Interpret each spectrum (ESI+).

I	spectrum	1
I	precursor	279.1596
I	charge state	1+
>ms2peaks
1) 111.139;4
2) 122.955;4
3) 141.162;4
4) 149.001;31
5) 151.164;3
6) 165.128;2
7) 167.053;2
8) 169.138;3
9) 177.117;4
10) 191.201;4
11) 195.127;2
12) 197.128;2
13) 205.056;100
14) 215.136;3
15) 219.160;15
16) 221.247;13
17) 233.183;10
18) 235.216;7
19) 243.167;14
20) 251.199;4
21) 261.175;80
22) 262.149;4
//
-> The ion is C16H23O4+. A better scan would help confirm this. Some main peaks are unassigned, so the spectrum may be mixed. Retention 0.1 min.

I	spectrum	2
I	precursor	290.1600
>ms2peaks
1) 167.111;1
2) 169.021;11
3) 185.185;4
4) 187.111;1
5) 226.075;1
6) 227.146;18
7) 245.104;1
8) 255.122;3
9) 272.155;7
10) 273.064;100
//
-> The ion is C13H24NO6+. A better scan would help confirm this. Some main peaks are unassigned, so the spectrum may be mixed. Retention 1.7 min.

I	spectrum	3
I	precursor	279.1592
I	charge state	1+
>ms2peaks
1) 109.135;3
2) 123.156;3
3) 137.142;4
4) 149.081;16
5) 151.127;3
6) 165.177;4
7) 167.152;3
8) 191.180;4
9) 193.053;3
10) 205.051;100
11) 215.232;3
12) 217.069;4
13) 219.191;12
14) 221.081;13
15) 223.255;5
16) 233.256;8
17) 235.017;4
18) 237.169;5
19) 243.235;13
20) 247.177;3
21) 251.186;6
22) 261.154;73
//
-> Tentative composition C16H23O4+. Some main peaks are unassigned, so the spectrum may be mixed. Retention 0.6 min.

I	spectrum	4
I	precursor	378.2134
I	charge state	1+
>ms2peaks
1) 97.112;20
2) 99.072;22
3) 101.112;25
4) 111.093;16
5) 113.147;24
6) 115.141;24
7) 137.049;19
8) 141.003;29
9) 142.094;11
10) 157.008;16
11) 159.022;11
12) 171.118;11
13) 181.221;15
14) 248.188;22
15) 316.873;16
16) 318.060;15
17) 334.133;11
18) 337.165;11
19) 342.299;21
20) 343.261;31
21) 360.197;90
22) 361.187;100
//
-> Tentative composition C18H28N5O4+. A better scan would help confirm this. Retention 1.7 min.

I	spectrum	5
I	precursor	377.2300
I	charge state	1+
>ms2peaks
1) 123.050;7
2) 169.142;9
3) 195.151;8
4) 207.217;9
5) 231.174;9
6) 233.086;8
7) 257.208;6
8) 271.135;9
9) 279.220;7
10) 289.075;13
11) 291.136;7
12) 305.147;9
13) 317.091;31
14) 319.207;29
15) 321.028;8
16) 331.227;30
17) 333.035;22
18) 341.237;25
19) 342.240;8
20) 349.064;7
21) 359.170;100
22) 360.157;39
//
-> Tentative composition C20H34NaO5+. A better scan would help confirm this. Some main peaks are unassigned, so the spectrum may be mixed. Retention 0.2 min.

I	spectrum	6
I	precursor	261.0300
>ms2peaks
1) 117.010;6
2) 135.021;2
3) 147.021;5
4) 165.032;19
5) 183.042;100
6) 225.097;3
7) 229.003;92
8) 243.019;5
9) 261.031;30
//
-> Likely metal adduct ion. Estimated probability 0.72. Retention 2.5 min.

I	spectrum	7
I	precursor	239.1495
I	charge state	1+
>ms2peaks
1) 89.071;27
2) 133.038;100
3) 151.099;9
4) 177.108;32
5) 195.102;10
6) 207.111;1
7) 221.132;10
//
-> The ion is C10H23O6+. A better scan would help confirm this. Some main peaks are unassigned, so the spectrum may be mixed. Retention 2.4 min.

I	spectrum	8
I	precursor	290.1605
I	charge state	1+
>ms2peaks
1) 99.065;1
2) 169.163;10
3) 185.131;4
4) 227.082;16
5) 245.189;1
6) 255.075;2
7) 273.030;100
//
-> The ion is C13H24NO6+. A better scan would help confirm this. Some main peaks are unassigned, so the spectrum may be mixed. Retention 0.5 min.

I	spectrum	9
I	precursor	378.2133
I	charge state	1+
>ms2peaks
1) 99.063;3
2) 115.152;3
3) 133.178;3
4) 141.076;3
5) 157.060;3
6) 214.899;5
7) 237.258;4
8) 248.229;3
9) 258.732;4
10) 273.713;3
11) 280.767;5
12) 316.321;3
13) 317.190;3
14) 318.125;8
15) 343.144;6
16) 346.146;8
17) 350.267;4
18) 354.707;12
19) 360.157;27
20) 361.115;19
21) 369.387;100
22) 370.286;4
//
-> Tentative composition C17H32NO8+. A better scan would help confirm this. Some main peaks are unassigned, so the spectrum may be mixed. Retention 2.2 min.

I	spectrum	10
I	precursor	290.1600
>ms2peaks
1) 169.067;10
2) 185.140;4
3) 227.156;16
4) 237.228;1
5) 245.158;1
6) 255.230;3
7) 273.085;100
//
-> The ion is C13H24NO6+. A better scan would help confirm this. Some main peaks are unassigned, so the spectrum may be mixed. Retention 1.2 min.

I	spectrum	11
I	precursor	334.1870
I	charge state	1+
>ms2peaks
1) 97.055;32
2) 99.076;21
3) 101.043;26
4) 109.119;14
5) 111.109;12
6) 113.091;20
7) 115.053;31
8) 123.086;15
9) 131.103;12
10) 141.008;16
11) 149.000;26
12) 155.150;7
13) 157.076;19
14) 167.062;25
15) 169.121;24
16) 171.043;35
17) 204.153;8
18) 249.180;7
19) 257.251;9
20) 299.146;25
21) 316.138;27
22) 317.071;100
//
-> By mass alone: 157.076 C10H9N2+. No confident formula. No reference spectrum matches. Retention 0.7 min.

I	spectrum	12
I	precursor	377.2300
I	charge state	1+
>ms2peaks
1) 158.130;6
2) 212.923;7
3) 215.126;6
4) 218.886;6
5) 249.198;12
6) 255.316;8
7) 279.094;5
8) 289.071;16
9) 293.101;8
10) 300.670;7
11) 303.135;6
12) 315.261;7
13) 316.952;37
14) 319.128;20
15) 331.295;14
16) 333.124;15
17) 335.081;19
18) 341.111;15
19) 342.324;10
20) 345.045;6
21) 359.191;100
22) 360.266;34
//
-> Tentative composition C20H34NaO5+. A better scan would help confirm this. Some main peaks are unassigned, so the spectrum may be mixed. Retention 0.7 min.

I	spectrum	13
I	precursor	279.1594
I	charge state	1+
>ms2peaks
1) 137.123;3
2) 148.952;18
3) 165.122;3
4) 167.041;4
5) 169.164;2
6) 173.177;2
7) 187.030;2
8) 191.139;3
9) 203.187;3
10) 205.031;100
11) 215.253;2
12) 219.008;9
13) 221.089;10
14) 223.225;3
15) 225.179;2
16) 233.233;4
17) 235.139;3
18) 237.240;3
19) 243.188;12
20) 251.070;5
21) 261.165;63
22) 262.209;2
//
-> Tentative composition C16H23O4+. Some main peaks are unassigned, so the spectrum may be mixed. Retention 1.6 min.

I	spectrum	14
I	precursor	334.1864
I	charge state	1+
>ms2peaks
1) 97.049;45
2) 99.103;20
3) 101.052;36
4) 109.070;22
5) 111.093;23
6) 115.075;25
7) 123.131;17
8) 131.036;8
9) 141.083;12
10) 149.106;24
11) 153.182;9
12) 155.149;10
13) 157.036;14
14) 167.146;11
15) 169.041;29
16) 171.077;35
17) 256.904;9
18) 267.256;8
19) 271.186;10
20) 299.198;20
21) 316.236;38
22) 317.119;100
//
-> The ion is C15H28NO7+. A better scan would help confirm this. Some main peaks are unassigned, so the spectrum may be mixed. Retention 1.9 min.

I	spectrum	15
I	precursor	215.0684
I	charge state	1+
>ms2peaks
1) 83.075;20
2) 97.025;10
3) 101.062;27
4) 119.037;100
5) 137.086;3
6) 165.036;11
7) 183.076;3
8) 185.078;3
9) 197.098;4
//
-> Tentative composition C11H12NaO3+. A better scan would help confirm this. Some main peaks are unassigned, so the spectrum may be mixed. Retention 2.3 min.

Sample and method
Acquired on: LTQ Velos ETD
Method: LC-MS/MS lipidomics, positive mode
Run type: pooled QC
Data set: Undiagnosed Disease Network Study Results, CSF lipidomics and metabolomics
